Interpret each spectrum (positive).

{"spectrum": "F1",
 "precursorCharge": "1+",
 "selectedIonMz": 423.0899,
 "ms2": [[149.014, 100, "C5H6N2NaS+"], [140.068, 36, "C5H11NNaO2+"], [249.082, 33], [224.046, 24], [423.088, 23, "precursor"], [219.083, 22], [223.038, 14], [156.042, 8, "C8H7NNaO+"], [175.119, 8, "C6H15N4O2+"], [190.059, 5], [160.035, 3], [150.023, 3], [136.007, 3], [178.041, 3], [169.986, 2], [134.019, 2], [197.101, 2], [118.086, 2], [267.080, 2], [271.064, 2], [350.059, 2], [70.066, 2], [222.030, 2], [313.074, 2], [314.167, 2], [129.102, 2], [363.149, 2], [182.078, 2], [179.090, 2], [86.097, 1], [153.991, 1], [196.868, 1], [84.081, 1], [235.056, 1], [198.053, 1], [257.148, 1]]}
Call: Tentative composition C14H20N6NaO4S2+. Another ion of the same compound would help confirm this. (p = 0.66). tR 49 s.

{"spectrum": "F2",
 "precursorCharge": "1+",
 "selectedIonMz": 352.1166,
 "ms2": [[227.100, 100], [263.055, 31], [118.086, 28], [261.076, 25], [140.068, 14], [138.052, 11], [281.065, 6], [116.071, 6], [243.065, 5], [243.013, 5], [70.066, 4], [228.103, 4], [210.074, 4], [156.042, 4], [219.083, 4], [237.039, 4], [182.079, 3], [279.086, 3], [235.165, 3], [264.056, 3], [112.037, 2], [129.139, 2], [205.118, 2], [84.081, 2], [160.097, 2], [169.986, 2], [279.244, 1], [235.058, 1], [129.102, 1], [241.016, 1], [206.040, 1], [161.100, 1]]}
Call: By mass alone: 118.086 C5H12NO2+, 116.071 C5H10NO2+. tR 48 s.

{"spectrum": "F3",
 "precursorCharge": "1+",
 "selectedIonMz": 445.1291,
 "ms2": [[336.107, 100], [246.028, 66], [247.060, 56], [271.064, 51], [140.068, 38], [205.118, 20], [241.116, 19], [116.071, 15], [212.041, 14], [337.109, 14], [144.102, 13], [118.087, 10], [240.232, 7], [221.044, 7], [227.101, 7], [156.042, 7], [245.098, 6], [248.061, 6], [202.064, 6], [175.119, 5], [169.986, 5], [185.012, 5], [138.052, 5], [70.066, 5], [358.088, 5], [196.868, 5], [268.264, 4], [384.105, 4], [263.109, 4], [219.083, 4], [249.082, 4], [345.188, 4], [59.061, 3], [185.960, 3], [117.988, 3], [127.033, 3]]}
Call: By mass alone: 118.087 C5H12NO2+, 116.071 C5H10NO2+. tR 49 s.

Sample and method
Organism: Bathymodiolus childressi
Acquired on: Q Exactive
Preparation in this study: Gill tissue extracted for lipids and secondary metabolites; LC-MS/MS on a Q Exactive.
Material: gill tissue
Data set: Bathymodiolus comp
Keywords: metabolomics
